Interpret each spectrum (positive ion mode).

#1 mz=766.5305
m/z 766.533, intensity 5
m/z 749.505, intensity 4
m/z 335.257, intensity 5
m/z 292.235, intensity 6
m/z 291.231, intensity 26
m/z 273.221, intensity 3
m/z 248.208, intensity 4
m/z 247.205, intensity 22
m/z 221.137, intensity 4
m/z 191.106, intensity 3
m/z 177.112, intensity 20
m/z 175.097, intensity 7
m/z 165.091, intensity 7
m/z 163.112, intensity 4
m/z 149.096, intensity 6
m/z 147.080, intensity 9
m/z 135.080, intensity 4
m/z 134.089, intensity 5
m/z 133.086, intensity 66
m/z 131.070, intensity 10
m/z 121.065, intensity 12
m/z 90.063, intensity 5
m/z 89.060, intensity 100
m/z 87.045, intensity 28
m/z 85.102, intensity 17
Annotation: Tentatively CCCCCCCCCc1ccc(OCCOCCOCCOCCOCCOCCOCCOCCOCCOCCOCCOCCO)cc1 or a related isomer (C39H72O13, [M+NH4]+). Confidence 0.52. Retention 324 s.
Chance of each structure for C39H72O13 [M+NH4]+: CCCCCCCCCc1ccc(OCCOCCOCCOCCOCCOCCOCCOCCOCCOCCOCCOCCO)cc1, p=0.33; CCCCCCC(C)(C)c1ccc(OCCOCCOCCOCCOCCOCCOCCOCCOCCOCCOCCOCCO)cc1, p=0.04; something else, p=0.63
Fragment ions: m/z 85.102 C6H13+; m/z 87.045 C4H7O2+; m/z 89.060 C4H9O2+; m/z 121.065 C8H9O+; m/z 131.070 C6H11O3+; m/z 133.086 C6H13O3+; m/z 147.080 C10H11O+; m/z 149.096 C10H13O+; m/z 165.091 C10H13O2+; m/z 175.097 C8H15O4+; m/z 177.112 C8H17O4+; m/z 247.205 C17H27O+; m/z 291.231 C19H31O2+; m/z 335.257 C21H35O3+; m/z 766.533 C39H76NO13+ (precursor)

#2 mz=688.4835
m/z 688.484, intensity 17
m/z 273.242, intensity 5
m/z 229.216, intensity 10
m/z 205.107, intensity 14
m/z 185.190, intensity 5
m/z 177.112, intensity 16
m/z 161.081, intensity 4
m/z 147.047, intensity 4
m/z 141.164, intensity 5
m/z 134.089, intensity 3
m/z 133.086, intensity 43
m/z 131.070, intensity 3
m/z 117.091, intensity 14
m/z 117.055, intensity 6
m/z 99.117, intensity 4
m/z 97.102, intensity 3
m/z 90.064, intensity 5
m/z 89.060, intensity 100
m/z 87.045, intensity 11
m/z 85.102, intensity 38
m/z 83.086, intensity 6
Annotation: C33H70NO13+; most likely C33H66O13 as [M+NH4]+. No structure assigned. Confidence 0.77. Retention 324 s.
Chance of each structure for C33H66O13 [M+NH4]+: CCCCCCCCCCOCCOCCOCCOCCOCCOCCOCCOCCOCCOCCOCCC(=O)O, p=0.34; CCCCCCCCCCOCCOCCOCCOCCOCCOCCOCCOCCOCCOCCOCC(=O)OC, p=0.13; something else, p=0.53
Fragment ions: m/z 83.086 C6H11+; m/z 85.102 C6H13+; m/z 87.045 C4H7O2+; m/z 89.060 C4H9O2+; m/z 99.117 C7H15+; m/z 117.055 C5H9O3+; m/z 117.091 C6H13O2+; m/z 133.086 C6H13O3+; m/z 141.164 C10H21+; m/z 161.081 C7H13O4+; m/z 177.112 C8H17O4+; m/z 185.190 C12H25O+; m/z 205.107 C9H17O5+; m/z 229.216 C14H29O2+; m/z 273.242 C16H33O3+; m/z 688.484 C33H70NO13+ (precursor)

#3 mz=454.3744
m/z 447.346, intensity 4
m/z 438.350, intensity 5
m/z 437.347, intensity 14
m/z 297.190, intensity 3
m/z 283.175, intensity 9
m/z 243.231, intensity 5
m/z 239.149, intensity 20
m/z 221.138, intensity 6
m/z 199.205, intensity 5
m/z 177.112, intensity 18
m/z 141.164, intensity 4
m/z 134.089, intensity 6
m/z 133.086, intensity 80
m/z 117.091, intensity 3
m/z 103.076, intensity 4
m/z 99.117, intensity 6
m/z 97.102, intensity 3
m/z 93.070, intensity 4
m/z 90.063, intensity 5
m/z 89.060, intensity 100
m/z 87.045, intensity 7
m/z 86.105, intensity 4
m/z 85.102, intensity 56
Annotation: C23H52NO7+; most likely C23H48O7 as [M+NH4]+. No structure assigned. Class: Organooxygen compounds. Confidence 0.97. Retention 324 s.
Chance of each structure for C23H48O7 [M+NH4]+: CCCCCCCCCCCOCCOCCOCCOCCOCCOCCO, p=0.10; CCCCCCCCCCOCC(C)OCCOCCOCCOCCOCCO (in silico), p=0.10; something else, p=0.80
Fragment ions: m/z 85.102 C6H13+; m/z 87.045 C4H7O2+; m/z 89.060 C4H9O2+; m/z 99.117 C7H15+; m/z 103.076 C5H11O2+; m/z 133.086 C6H13O3+; m/z 177.112 C8H17O4+; m/z 199.205 C13H27O+; m/z 221.138 C10H21O5+; m/z 239.149 C10H23O6+; m/z 243.231 C15H31O2+; m/z 283.175 C12H27O7+ (C11H25N lost); m/z 437.347 C23H49O7+ (NH3 lost)

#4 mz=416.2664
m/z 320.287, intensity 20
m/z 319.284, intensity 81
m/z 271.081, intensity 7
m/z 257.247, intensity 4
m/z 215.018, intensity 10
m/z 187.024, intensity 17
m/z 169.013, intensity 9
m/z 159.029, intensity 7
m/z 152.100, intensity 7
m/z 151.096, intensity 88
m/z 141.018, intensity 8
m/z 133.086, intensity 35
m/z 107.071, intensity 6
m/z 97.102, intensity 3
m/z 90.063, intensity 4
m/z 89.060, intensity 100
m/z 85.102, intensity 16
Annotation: Tentatively 2-[2-(2-dodecoxyethoxy)ethoxy]ethyl hydrogen sulfate, CCCCCCCCCCCCOCCOCCOCCOS(=O)(=O)O or a related isomer (C18H38O7S, [M+NH4]+). Confidence 0.60. Retention 324 s.
Chance of each structure for C18H38O7S [M+NH4]+: 2-[2-(2-dodecoxyethoxy)ethoxy]ethyl hydrogen sulfate, CCCCCCCCCCCCOCCOCCOCCOS(=O)(=O)O, p=0.60; something else, p=0.40
Fragment ions: m/z 85.102 C6H13+; m/z 89.060 C4H9O2+; m/z 107.071 C4H11O3+; m/z 133.086 C6H13O3+; m/z 141.018 C6H5O4+; m/z 151.096 C6H15O4+; m/z 159.029 C6H7O5+; m/z 319.284 C18H39O4+ (H3NO3S lost)

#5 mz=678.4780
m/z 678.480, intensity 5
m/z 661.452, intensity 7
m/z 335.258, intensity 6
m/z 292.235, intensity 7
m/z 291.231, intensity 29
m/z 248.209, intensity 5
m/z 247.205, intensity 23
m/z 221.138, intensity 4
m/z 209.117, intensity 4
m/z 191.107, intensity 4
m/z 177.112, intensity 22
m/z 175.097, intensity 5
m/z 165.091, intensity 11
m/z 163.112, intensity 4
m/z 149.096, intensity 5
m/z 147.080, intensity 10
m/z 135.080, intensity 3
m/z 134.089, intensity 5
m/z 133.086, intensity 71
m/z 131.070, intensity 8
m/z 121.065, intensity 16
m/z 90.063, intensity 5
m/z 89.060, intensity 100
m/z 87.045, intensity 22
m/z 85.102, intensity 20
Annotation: Tentatively CCCCCCCCCc1ccc(OCCOCCOCCOCCOCCOCCOCCOCCOCCOCCO)cc1 or a related isomer (C35H64O11, [M+NH4]+). Class: Phenol ethers. Confidence 0.52. Retention 324 s.
Chance of each structure for C35H64O11 [M+NH4]+: CCCCCCCCCc1ccc(OCCOCCOCCOCCOCCOCCOCCOCCOCCOCCO)cc1, p=0.18; CCCCCCC(C)(C)c1ccc(OCCOCCOCCOCCOCCOCCOCCOCCOCCOCCO)cc1, p=0.14; CC(C)CC(C)CC(C)c1ccc(OCCOCCOCCOCCOCCOCCOCCOCCOCCOCCO)cc1, p=0.06; something else, p=0.62
Fragment ions: m/z 85.102 C6H13+; m/z 87.045 C4H7O2+; m/z 89.060 C4H9O2+; m/z 121.065 C8H9O+; m/z 131.070 C6H11O3+; m/z 133.086 C6H13O3+; m/z 147.080 C10H11O+; m/z 149.096 C10H13O+; m/z 165.091 C10H13O2+; m/z 175.097 C8H15O4+; m/z 177.112 C8H17O4+; m/z 209.117 C12H17O3+; m/z 247.205 C17H27O+; m/z 291.231 C19H31O2+; m/z 335.258 C21H35O3+; m/z 661.452 C35H65O11+ (NH3 lost); m/z 678.480 C35H68NO11+ (precursor)

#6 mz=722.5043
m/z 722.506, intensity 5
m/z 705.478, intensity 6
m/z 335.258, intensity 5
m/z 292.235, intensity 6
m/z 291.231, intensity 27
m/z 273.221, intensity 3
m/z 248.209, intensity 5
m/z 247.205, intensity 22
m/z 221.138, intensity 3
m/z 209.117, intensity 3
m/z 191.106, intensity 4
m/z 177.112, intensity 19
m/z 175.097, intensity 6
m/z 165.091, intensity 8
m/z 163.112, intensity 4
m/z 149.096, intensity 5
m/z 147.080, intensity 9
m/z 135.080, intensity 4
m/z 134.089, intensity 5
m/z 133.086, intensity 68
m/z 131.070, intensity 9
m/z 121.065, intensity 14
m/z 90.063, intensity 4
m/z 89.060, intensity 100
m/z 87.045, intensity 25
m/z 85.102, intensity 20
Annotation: Tentatively CCCCCCCCCc1ccc(OCCOCCOCCOCCOCCOCCOCCOCCOCCOCCOCCO)cc1 or a related isomer (C37H68O12, [M+NH4]+). Class: Phenol ethers. Confidence 0.52. Retention 324 s.
Chance of each structure for C37H68O12 [M+NH4]+: CCCCCCCCCc1ccc(OCCOCCOCCOCCOCCOCCOCCOCCOCCOCCOCCO)cc1, p=0.37; CCCCCCC(C)(C)c1ccc(OCCOCCOCCOCCOCCOCCOCCOCCOCCOCCOCCO)cc1, p=0.11; CCC(C)CCC(CC)c1ccc(OCCOCCOCCOCCOCCOCCOCCOCCOCCOCCOCCO)cc1, p=0.06; something else, p=0.46
Fragment ions: m/z 85.102 C6H13+; m/z 87.045 C4H7O2+; m/z 89.060 C4H9O2+; m/z 121.065 C8H9O+; m/z 131.070 C6H11O3+; m/z 133.086 C6H13O3+; m/z 135.080 C9H11O+; m/z 147.080 C10H11O+; m/z 149.096 C10H13O+; m/z 165.091 C10H13O2+; m/z 175.097 C8H15O4+; m/z 177.112 C8H17O4+; m/z 247.205 C17H27O+; m/z 291.231 C19H31O2+; m/z 335.258 C21H35O3+; m/z 705.478 C37H69O12+ (NH3 lost); m/z 722.506 C37H72NO12+ (precursor)

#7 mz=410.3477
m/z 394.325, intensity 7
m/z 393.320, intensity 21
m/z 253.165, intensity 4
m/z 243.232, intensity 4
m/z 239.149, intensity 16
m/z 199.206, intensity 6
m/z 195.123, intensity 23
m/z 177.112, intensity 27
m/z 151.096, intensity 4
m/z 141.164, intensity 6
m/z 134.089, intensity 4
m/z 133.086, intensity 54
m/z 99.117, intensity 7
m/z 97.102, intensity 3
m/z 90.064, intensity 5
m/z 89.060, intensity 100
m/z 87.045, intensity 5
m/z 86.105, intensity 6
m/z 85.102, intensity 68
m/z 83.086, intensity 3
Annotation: Tentatively 2-[2-[2-[2-(2-undecoxyethoxy)ethoxy]ethoxy]ethoxy]ethanol, CCCCCCCCCCCOCCOCCOCCOCCOCCO or a related isomer (C21H44O6, [M+NH4]+). Class: Organooxygen compounds. Confidence 0.64. Retention 325 s.
Chance of each structure for C21H44O6 [M+NH4]+: 2-[2-[2-[2-(2-undecoxyethoxy)ethoxy]ethoxy]ethoxy]ethanol, CCCCCCCCCCCOCCOCCOCCOCCOCCO, p=0.64; CC(C)CCCCCCCCOCCOCCOCCOCCOCCO, p=0.05; something else, p=0.31
Fragment ions: m/z 85.102 C6H13+; m/z 87.045 C4H7O2+; m/z 99.117 C7H15+; m/z 141.164 C10H21+; m/z 195.123 C8H19O5+; m/z 199.206 C13H27O+; m/z 239.149 C10H23O6+ (C11H25N lost)

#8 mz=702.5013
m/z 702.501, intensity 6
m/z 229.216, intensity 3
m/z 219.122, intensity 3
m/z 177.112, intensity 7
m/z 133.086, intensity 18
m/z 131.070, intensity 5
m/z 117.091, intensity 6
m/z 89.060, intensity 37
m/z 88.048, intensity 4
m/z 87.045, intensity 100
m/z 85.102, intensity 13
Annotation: C34H72NO13+; most likely C34H68O13 as [M+NH4]+. No structure assigned. Confidence 0.76. Retention 325 s.
Chance of each structure for C34H68O13 [M+NH4]+: CCCCCCCCCCOCCOCCOCCOCCOCCOCCOCCOCCOCCOCCOCCC(=O)OC, p=0.09; CCCCCCCCCCOCCOCCOCCOCCOCCOCCOCCOCCOCCOCCOCCOC(C)=O, p=0.07; CCCCCCCCCCCC(=O)OCCOCCOCCOCCOCCOCCOCCOCCOCCOCCOCCO, p=0.06; something else, p=0.78
Fragment ions: m/z 85.102 C6H13+; m/z 87.045 C4H7O2+; m/z 89.060 C4H9O2+; m/z 117.091 C6H13O2+; m/z 131.070 C6H11O3+; m/z 133.086 C6H13O3+; m/z 177.112 C8H17O4+; m/z 702.501 C34H72NO13+ (precursor)

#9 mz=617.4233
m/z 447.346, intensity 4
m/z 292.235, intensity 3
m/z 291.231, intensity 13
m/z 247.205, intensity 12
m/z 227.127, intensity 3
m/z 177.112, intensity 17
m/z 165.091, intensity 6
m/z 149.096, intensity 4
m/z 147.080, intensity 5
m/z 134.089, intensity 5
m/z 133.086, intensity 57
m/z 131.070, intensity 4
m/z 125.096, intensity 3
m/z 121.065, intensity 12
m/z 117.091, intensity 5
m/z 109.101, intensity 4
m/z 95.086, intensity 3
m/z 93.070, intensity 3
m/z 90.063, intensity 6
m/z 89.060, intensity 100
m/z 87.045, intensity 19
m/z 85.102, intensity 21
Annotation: [M+H]+ of C33H60O10, probably Nonoxynol-9, CCCCCCCCCc1ccc(OCCOCCOCCOCCOCCOCCOCCOCCOCCO)cc1. Class: Phenol ethers. Confidence 0.72. Retention 325 s.
Chance of each structure for C33H60O10 [M+H]+: Nonoxynol-9, CCCCCCCCCc1ccc(OCCOCCOCCOCCOCCOCCOCCOCCOCCO)cc1, p=0.72; CCC(C)CC(C)(CC)c1ccc(OCCOCCOCCOCCOCCOCCOCCOCCOCCO)cc1, p=0.04; something else, p=0.24
Fragment ions: m/z 85.102 C6H13+; m/z 87.045 C4H7O2+; m/z 89.060 C4H9O2+; m/z 117.091 C6H13O2+; m/z 121.065 C8H9O+; m/z 131.070 C6H11O3+; m/z 133.086 C6H13O3+; m/z 147.080 C10H11O+; m/z 165.091 C10H13O2+; m/z 177.112 C8H17O4+; m/z 247.205 C17H27O+; m/z 291.231 C19H31O2+

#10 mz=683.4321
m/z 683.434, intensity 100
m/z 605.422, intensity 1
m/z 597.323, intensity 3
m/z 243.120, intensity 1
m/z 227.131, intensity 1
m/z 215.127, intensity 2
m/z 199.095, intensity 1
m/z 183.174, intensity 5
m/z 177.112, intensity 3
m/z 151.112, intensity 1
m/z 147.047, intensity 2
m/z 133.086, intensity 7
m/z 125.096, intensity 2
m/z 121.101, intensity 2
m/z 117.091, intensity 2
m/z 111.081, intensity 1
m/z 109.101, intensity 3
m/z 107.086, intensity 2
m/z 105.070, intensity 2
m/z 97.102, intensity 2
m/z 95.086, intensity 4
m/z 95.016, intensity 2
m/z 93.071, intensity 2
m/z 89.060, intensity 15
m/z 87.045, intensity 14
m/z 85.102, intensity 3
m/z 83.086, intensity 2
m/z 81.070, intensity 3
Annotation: Tentative composition C35H64NaO11+. Another ion of the same compound would help confirm this. Confidence 0.53. Retention 326 s.
Fragment ions: m/z 81.070 C6H9+; m/z 83.086 C6H11+; m/z 85.102 C6H13+; m/z 87.045 C4H7O2+; m/z 89.060 C4H9O2+; m/z 95.086 C7H11+; m/z 97.102 C7H13+; m/z 105.070 C8H9+; m/z 107.086 C8H11+; m/z 109.101 C8H13+; m/z 111.081 C7H11O+; m/z 117.091 C6H13O2+; m/z 121.101 C9H13+; m/z 125.096 C8H13O+; m/z 133.086 C6H13O3+; m/z 151.112 C10H15O+; m/z 177.112 C8H17O4+; m/z 183.174 C12H23O+; m/z 199.095 C8H16NaO4+; m/z 215.127 C11H19O4+; m/z 243.120 C10H20NaO5+; m/z 597.323 C29H50NaO11+ (C6H14 lost); m/z 683.434 C35H64NaO11+ (precursor)

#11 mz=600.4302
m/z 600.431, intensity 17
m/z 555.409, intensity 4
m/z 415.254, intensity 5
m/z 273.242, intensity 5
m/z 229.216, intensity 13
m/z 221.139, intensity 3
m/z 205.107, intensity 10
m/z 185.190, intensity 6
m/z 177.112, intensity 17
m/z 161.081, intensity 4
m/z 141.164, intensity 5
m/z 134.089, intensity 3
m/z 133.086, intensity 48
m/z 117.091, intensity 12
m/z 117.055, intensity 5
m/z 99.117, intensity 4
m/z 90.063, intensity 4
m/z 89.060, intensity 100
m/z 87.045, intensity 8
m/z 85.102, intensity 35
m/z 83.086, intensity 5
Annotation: Tentatively CCCCCCCCCCOCCOCCOCCOCCOCCOCCOCCOCCOCC(=O)OC or a related isomer (C29H58O11, [M+NH4]+). A better scan would help confirm this. Confidence 0.55. Retention 326 s.
Chance of each structure for C29H58O11 [M+NH4]+: CCCCCCCCCCOCCOCCOCCOCCOCCOCCOCCOCCOCC(=O)OC, p=0.55; something else, p=0.45
Fragment ions: m/z 83.086 C6H11+; m/z 85.102 C6H13+; m/z 87.045 C4H7O2+; m/z 89.060 C4H9O2+; m/z 99.117 C7H15+; m/z 117.055 C5H9O3+; m/z 117.091 C6H13O2+; m/z 133.086 C6H13O3+; m/z 141.164 C10H21+; m/z 177.112 C8H17O4+; m/z 185.190 C12H25O+; m/z 205.107 C9H17O5+; m/z 229.216 C14H29O2+; m/z 415.254 C18H39O10+ (C11H23NO lost); m/z 600.431 C29H62NO11+ (precursor)

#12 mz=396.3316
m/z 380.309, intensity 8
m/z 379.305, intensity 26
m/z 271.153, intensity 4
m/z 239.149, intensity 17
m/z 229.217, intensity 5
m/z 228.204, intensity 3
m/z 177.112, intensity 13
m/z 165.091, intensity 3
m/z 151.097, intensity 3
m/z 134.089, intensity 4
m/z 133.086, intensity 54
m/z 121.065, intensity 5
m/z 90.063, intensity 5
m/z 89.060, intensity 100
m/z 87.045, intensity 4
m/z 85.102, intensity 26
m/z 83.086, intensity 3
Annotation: Tentatively 2-[2-[2-[2-(2-decoxyethoxy)ethoxy]ethoxy]ethoxy]ethanol, CCCCCCCCCCOCCOCCOCCOCCOCCO or a related isomer (C20H42O6, [M+NH4]+). Class: Organooxygen compounds. A better scan would help confirm this. Confidence 0.52. Retention 326 s.
Chance of each structure for C20H42O6 [M+NH4]+: 2-[2-[2-[2-(2-decoxyethoxy)ethoxy]ethoxy]ethoxy]ethanol, CCCCCCCCCCOCCOCCOCCOCCOCCO, p=0.52; CCCCC(C)CCCCOCCOCCOCCOCCOCCO, p=0.06; CCCCCC(CCC)COCCOCCOCCOCCOCCO, p=0.04; something else, p=0.38
Fragment ions: m/z 85.102 C6H13+; m/z 89.060 C4H9O2+; m/z 121.065 C8H9O+; m/z 133.086 C6H13O3+; m/z 177.112 C8H17O4+; m/z 239.149 C10H23O6+ (C10H23N lost); m/z 379.305 C20H43O6+ (NH3 lost)

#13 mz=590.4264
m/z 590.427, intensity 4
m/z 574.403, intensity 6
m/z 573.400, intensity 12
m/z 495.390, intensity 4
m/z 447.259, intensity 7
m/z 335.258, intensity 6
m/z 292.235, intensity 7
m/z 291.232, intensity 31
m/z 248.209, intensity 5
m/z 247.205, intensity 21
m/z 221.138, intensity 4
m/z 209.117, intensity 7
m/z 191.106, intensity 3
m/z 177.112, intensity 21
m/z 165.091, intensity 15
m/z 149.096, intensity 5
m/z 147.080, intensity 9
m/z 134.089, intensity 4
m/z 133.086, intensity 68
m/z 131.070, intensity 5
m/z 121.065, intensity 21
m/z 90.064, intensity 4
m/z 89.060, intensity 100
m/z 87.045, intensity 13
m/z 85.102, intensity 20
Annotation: Tentatively CCCCCCCCCc1ccc(OCCOCCOCCOCCOCCOCCOCCOCCO)cc1 or a related isomer (C31H56O9, [M+NH4]+). Class: Phenol ethers. Confidence 0.52. Retention 326 s.
Chance of each structure for C31H56O9 [M+NH4]+: CCCCCCCCCc1ccc(OCCOCCOCCOCCOCCOCCOCCOCCO)cc1, p=0.30; CCCCCCC(C)(C)c1ccc(OCCOCCOCCOCCOCCOCCOCCOCCO)cc1, p=0.20; something else, p=0.50
Fragment ions: m/z 85.102 C6H13+; m/z 87.045 C4H7O2+; m/z 121.065 C8H9O+; m/z 131.070 C6H11O3+; m/z 147.080 C10H11O+; m/z 149.096 C10H13O+; m/z 165.091 C10H13O2+; m/z 209.117 C12H17O3+; m/z 247.205 C17H27O+; m/z 291.232 C19H31O2+; m/z 447.259 C22H39O9+ (C9H21N lost); m/z 495.390 C26H55O8+ (C5H5NO lost); m/z 573.400 C31H57O9+ (NH3 lost); m/z 590.427 C31H60NO9+ (precursor)

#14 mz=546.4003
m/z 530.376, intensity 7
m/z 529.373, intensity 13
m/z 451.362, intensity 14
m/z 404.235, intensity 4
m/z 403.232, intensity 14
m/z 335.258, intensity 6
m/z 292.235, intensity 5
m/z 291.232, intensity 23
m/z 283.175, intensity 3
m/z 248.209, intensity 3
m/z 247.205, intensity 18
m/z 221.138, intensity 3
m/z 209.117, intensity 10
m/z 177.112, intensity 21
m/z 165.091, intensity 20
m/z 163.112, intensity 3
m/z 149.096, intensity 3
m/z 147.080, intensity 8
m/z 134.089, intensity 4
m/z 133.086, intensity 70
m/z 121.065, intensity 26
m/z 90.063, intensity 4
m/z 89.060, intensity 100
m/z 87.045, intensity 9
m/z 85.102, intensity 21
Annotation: Tentatively CCCCCCCCCc1ccc(OCCOCCOCCOCCOCCOCCOCCO)cc1 or a related isomer (C29H52O8, [M+NH4]+). Class: Benzene and substituted derivatives. Confidence 0.52. Retention 327 s.
Chance of each structure for C29H52O8 [M+NH4]+: CCCCCCCCCc1ccc(OCCOCCOCCOCCOCCOCCOCCO)cc1, p=0.22; CCCCCCC(C)(C)c1ccc(OCCOCCOCCOCCOCCOCCOCCO)cc1, p=0.18; something else, p=0.60
Fragment ions: m/z 85.102 C6H13+; m/z 87.045 C4H7O2+; m/z 121.065 C8H9O+; m/z 147.080 C10H11O+; m/z 165.091 C10H13O2+; m/z 209.117 C12H17O3+; m/z 247.205 C17H27O+; m/z 291.232 C19H31O2+; m/z 403.232 C20H35O8+ (C9H21N lost); m/z 451.362 C24H51O7+ (C5H5NO lost); m/z 529.373 C29H53O8+ (NH3 lost)

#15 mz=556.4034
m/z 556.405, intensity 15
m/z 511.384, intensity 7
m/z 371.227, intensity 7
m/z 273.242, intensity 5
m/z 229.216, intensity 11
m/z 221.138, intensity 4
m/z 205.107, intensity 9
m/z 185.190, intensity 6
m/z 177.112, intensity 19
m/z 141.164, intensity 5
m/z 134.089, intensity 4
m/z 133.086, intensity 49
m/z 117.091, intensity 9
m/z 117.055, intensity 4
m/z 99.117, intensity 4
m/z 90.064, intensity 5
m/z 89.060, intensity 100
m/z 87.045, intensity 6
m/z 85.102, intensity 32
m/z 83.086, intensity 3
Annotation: Fragments with one fitting formula: 133.086 C6H13O3+, 117.091 C6H13O2+, 89.060 C4H9O2+, 87.045 C4H7O2+, 85.102 C6H13+. Often a marker: 133.086 (polyethylene glycol unit), 89.060 (polyethylene glycol unit); isomers are possible. Tentative formulas, best first: C27H58NO10+, score 0.09. Retention 327 s.

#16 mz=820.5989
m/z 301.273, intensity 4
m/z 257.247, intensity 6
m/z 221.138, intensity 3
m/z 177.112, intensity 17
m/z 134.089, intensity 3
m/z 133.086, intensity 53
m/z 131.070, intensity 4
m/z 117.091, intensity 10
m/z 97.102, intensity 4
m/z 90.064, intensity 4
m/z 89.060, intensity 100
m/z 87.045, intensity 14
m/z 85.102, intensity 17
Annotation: Tentatively CCCCCCCCCCCCOCCOCCOCCOCCOCCOCCOCCOCCOCCOCCOCCOCCOCCOCCO or a related isomer (C40H82O15, [M+NH4]+). Class: Organooxygen compounds. Confidence 0.56. Retention 327 s.
Chance of each structure for C40H82O15 [M+NH4]+: CCCCCCCCCCCCOCCOCCOCCOCCOCCOCCOCCOCCOCCOCCOCCOCCOCCOCCO, p=0.56; something else, p=0.44
Fragment ions: m/z 85.102 C6H13+; m/z 87.045 C4H7O2+; m/z 89.060 C4H9O2+; m/z 117.091 C6H13O2+; m/z 131.070 C6H11O3+; m/z 133.086 C6H13O3+; m/z 177.112 C8H17O4+; m/z 257.247 C16H33O2+

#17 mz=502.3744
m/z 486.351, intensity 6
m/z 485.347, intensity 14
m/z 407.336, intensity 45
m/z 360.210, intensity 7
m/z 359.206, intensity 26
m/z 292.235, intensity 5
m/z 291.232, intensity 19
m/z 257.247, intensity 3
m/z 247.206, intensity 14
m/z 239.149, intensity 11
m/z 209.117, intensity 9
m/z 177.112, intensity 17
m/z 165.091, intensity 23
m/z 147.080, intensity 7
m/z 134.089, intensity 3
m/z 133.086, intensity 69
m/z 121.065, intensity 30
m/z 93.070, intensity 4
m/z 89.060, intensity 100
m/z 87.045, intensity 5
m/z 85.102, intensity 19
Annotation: Tentatively CCCCCCCCCc1ccc(OCCOCCOCCOCCOCCOCCO)cc1 or a related isomer (C27H48O7, [M+NH4]+). Class: Benzene and substituted derivatives. Confidence 0.51. Retention 327 s.
Chance of each structure for C27H48O7 [M+NH4]+: CCCCCCC(C)(C)c1ccc(OCCOCCOCCOCCOCCOCCO)cc1, p=0.21; CCCCCCCCCc1ccc(OCCOCCOCCOCCOCCOCCO)cc1, p=0.14; something else, p=0.65
Fragment ions: m/z 85.102 C6H13+; m/z 87.045 C4H7O2+; m/z 121.065 C8H9O+; m/z 147.080 C10H11O+; m/z 165.091 C10H13O2+; m/z 209.117 C12H17O3+; m/z 239.149 C10H23O6+; m/z 247.206 C17H27O+; m/z 359.206 C18H31O7+ (C9H21N lost); m/z 407.336 C22H47O6+ (C5H5NO lost); m/z 485.347 C27H49O7+ (NH3 lost)

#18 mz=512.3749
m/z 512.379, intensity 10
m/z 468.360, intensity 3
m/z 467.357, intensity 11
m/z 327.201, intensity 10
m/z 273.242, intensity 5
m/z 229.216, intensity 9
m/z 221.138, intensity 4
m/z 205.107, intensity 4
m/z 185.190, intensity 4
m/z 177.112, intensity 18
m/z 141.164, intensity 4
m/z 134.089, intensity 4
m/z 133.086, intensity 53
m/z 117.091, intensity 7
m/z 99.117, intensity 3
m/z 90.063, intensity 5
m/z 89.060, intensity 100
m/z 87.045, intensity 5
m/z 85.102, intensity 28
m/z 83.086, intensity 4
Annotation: Fragments with one fitting formula: 133.086 C6H13O3+, 117.091 C6H13O2+, 89.060 C4H9O2+, 85.102 C6H13+. Often a marker: 133.086 (polyethylene glycol unit), 89.060 (polyethylene glycol unit); isomers are possible. Retention 327 s.

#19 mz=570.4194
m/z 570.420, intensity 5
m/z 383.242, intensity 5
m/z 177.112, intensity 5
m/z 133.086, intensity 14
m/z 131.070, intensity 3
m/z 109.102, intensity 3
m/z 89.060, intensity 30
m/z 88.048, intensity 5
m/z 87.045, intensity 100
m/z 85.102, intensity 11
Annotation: Tentatively CCCCCCCCCCCC(=O)OCCOCCOCCOCCOCCOCCOCCOCCO or a related isomer (C28H56O10, [M+NH4]+). Class: Fatty Acyls. A better scan would help confirm this. Confidence 0.66. Retention 328 s.
Chance of each structure for C28H56O10 [M+NH4]+: CCCCCCCCCCCC(=O)OCCOCCOCCOCCOCCOCCOCCOCCO, p=0.66; something else, p=0.34
Fragment ions: m/z 85.102 C6H13+; m/z 87.045 C4H7O2+; m/z 89.060 C4H9O2+; m/z 133.086 C6H13O3+; m/z 177.112 C8H17O4+; m/z 570.420 C28H60NO10+ (precursor)

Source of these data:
Listed for the study as a whole: Homo sapiens, environmental samples
MS platform: Orbitrap (Q-Exactive)
Study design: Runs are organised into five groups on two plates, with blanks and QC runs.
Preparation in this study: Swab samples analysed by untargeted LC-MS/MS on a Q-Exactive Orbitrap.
Run details: material: swab
MassIVE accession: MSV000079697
